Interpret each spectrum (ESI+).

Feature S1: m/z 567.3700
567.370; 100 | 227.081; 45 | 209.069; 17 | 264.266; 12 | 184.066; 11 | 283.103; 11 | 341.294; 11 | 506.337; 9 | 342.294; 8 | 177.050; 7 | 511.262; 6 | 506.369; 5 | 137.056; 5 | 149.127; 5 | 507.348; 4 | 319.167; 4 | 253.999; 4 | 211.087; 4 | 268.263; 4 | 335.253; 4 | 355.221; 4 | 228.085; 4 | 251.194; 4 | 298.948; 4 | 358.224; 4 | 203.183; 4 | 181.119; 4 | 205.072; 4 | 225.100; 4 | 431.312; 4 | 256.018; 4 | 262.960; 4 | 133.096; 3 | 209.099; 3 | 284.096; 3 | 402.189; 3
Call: Fragments with one fitting formula: 149.127 C6H17N2O2+, 133.096 C5H13N2O2+. No formula scored well. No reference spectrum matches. Eluted at 9.8 min.

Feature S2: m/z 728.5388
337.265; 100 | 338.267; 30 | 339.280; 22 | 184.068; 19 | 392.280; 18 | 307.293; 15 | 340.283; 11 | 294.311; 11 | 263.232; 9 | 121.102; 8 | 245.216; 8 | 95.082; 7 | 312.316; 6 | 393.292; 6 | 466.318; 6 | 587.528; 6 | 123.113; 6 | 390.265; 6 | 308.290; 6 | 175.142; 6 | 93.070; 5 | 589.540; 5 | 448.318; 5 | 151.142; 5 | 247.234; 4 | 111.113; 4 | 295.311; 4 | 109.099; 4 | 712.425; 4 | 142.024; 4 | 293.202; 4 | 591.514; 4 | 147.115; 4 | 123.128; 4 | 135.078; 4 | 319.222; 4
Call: Fragments with one fitting formula: 121.102 C9H13+, 93.070 C7H9+. No formula scored well. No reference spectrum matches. Eluted at 9.8 min.

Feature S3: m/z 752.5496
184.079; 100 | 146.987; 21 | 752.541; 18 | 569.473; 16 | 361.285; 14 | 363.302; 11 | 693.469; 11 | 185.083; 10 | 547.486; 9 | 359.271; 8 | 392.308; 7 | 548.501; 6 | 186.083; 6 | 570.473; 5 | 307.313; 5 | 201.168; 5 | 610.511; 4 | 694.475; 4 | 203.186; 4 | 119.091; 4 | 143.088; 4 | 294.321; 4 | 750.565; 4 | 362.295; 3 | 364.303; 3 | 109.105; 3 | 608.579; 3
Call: Ion formula probably C41H80NNaO7P+. Another ion of the same compound would help confirm this. Eluted at 11.4 min.

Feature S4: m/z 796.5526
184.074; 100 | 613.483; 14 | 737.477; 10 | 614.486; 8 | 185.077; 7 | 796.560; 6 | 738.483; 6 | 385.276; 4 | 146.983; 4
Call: Losses from the precursor: C3H9N to 737.477. Ion formula probably C42H80NNaO9P+. Confidence 0.64. Eluted at 10.8 min.

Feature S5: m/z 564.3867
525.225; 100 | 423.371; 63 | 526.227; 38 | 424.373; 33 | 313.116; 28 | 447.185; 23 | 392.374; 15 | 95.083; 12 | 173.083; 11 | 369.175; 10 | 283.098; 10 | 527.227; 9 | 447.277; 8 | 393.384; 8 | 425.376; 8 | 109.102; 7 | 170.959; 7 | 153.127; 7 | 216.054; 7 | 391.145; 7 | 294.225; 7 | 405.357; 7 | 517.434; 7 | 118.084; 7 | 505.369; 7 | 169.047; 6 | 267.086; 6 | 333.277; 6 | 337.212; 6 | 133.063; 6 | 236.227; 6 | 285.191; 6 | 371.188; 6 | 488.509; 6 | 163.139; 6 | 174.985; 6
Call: Losses from the precursor: C2H8NO4P to 423.371. Fragments with one fitting formula: 109.102 C8H13+. No formula scored well. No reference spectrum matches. Eluted at 8.7 min.

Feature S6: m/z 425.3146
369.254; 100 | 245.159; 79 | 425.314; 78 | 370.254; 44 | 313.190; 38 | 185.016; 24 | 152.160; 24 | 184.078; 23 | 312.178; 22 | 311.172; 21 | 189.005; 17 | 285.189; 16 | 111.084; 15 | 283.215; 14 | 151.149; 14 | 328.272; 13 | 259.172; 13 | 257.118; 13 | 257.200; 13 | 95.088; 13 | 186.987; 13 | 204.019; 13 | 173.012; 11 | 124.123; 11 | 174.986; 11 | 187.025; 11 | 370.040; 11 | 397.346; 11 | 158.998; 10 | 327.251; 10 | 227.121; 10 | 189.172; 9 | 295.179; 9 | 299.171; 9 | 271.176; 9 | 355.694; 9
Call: Losses from the precursor: C4H8 to 369.254. Fragments with one fitting formula: 151.149 C11H19+. No formula scored well. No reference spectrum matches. Eluted at 11.6 min.

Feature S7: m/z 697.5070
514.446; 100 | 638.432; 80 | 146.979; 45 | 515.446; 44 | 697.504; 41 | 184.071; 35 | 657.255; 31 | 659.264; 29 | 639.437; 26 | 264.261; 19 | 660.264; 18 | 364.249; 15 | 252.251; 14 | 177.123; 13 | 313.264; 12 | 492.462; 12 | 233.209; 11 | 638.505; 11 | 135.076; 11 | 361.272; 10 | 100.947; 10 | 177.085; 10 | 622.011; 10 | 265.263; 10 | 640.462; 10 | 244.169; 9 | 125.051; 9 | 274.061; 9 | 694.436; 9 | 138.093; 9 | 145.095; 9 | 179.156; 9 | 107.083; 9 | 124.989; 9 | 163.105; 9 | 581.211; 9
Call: Losses from the precursor: C3H9N to 638.432. No formula scored well. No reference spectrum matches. Eluted at 9.8 min.

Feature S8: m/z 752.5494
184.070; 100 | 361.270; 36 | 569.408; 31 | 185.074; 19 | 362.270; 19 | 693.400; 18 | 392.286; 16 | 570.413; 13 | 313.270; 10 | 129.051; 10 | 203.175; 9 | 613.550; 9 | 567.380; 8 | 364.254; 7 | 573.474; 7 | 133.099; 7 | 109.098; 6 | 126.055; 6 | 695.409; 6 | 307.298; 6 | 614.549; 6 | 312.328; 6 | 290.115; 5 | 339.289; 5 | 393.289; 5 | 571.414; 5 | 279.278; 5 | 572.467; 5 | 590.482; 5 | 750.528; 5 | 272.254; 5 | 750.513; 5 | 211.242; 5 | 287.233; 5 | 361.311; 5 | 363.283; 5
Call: Ion formula probably C41H80NNaO7P+. Another ion of the same compound would help confirm this. Confidence 0.69. Eluted at 9.0 min.

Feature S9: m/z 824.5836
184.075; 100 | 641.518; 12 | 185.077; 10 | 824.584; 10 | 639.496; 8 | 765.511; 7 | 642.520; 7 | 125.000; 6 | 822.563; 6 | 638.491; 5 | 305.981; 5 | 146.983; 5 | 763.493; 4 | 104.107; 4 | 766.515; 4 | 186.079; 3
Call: Fragments: 638.491 C37H69NO5P+, 146.983 C4H4O4P+, 125.000 C2H6O4P+. Tentatively the lipid PC 38:5;O (C46H82NO9P, [M+H]+). Confidence 0.50. Eluted at 10.9 min.

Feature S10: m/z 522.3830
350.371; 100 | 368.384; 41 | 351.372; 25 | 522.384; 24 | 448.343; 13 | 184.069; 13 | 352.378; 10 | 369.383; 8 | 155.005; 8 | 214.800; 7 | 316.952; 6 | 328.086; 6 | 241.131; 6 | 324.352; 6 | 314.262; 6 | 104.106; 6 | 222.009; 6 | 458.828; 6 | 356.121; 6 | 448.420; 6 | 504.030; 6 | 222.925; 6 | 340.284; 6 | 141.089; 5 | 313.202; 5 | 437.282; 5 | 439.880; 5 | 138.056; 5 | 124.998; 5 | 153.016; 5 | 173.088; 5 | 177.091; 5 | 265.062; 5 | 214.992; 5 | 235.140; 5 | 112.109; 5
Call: Fragments with one fitting formula: 138.056 C7H8NO2+, 104.106 C5H14NO+. No formula scored well. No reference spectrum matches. Eluted at 8.9 min.

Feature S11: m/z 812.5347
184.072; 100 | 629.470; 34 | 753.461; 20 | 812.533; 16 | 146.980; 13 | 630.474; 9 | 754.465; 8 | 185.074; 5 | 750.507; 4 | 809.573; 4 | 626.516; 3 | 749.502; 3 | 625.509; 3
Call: Losses from the precursor: C3H9N to 753.461. Ion formula probably C42H80NNaO10P+. Class: Glycerophospholipids. Confidence 0.62. Eluted at 9.3 min.

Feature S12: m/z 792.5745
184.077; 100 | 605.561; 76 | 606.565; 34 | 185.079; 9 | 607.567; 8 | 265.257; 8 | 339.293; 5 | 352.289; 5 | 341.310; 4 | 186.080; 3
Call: Ion formula probably C42H83NO10P+. The call may need more than this one scan. Confidence 0.55. Eluted at 11.5 min.

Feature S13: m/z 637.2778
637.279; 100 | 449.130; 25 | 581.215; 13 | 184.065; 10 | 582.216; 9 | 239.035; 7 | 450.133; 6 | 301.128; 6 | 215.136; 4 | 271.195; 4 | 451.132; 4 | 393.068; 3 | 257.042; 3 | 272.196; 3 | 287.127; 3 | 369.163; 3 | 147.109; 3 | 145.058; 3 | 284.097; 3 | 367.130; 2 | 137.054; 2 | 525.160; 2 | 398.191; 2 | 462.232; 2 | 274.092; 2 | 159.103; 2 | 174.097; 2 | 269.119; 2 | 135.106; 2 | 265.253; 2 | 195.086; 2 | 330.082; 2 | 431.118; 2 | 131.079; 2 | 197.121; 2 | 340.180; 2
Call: Losses from the precursor: C4H8 to 581.215. No formula scored well. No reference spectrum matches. Eluted at 10.6 min.

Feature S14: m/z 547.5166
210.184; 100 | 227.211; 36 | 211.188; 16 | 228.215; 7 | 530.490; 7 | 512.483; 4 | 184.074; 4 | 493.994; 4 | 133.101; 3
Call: Candidate ion formulas, none certain: C35H67N2O2+ (score 0.87, explains 56%). Assuming C35H67N2O2+: main product ions: 530.490 C35H64NO2+, 227.211 C13H27N2O+, 210.184 C13H24NO+. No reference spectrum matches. Eluted at 11.2 min.

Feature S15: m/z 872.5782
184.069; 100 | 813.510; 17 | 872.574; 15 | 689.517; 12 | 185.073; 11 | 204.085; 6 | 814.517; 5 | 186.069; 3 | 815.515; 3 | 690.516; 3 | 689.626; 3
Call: Fragments: 813.510 C47H74O9P+, 204.085 C8H14NO5+. Ion formula probably C50H83NO9P+. Eluted at 9.2 min.

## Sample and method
Species: Homo sapiens
MS platform: maXis
Preparation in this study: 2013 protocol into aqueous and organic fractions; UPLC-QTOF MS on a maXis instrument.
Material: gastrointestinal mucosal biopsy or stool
Method: organic extract, maXis
Project: Human dataset
MassIVE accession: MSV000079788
